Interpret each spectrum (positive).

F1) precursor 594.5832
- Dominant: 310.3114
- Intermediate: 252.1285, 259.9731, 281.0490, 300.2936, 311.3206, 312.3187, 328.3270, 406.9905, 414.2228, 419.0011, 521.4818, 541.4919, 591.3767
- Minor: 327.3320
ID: Ion formula probably C38H76NO3+. tR 10.4 min.

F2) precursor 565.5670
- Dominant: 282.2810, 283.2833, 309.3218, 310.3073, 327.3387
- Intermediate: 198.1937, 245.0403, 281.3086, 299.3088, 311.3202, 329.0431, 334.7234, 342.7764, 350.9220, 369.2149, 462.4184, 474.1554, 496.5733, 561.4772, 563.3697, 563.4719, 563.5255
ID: The ion is C36H73N2O2+. This scan alone may not settle the call. tR 10.0 min.

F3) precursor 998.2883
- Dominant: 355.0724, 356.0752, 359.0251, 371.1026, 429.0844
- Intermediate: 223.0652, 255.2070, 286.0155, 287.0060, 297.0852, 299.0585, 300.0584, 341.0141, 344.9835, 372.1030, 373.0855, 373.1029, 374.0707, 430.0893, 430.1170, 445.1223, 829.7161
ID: Likely siloxane background ion. This scan alone may not settle the call. tR 10.1 min.

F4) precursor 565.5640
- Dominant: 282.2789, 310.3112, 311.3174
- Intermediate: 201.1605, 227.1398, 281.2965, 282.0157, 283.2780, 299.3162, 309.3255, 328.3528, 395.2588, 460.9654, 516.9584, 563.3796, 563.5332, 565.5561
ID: [M+H]+ of C36H72N2O2; a weak lead is N-[2-(hexadecanoylamino)ethyl]octadecanamide, CCCCCCCCCCCCCCCCCC(=O)NCCNC(=O)CCCCCCCCCCCCCCC or something close to it. This scan alone may not settle the call. tR 10.5 min.
Candidates for C36H72N2O2 [M+H]+, with the chance of each: N-[2-(hexadecanoylamino)ethyl]octadecanamide, CCCCCCCCCCCCCCCCCC(=O)NCCNC(=O)CCCCCCCCCCCCCCC (0.65); something else (0.35)

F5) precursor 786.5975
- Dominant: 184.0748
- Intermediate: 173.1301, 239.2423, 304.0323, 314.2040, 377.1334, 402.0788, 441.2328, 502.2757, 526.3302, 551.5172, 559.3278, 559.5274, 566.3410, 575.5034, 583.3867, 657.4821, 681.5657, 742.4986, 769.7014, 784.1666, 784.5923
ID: Ion formula probably C44H85NO8P+. tR 10.2 min.

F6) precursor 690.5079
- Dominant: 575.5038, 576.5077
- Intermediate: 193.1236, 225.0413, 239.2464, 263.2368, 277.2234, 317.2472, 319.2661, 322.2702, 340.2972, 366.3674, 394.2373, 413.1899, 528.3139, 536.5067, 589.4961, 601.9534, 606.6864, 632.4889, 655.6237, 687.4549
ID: Ion formula probably C37H73NO8P+. tR 10.2 min.

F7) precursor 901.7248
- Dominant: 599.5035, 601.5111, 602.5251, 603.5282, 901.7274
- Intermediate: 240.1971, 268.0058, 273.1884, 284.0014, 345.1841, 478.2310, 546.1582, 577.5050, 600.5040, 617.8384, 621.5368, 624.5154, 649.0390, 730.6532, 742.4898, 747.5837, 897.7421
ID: Ion formula probably C59H97O6+. Some main peaks are unassigned, so the spectrum may be mixed. tR 10.1 min.

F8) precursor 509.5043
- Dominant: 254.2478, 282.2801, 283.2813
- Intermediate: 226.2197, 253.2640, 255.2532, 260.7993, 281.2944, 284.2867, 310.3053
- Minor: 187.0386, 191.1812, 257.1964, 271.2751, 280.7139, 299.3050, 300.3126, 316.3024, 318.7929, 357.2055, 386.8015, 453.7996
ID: Ion formula probably C32H65N2O2+. This scan alone may not settle the call. tR 10.6 min.

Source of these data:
Instrument: maXis
Method: C18 reversed phase, ESI, maXis Q-TOF
Run type: standard
Project: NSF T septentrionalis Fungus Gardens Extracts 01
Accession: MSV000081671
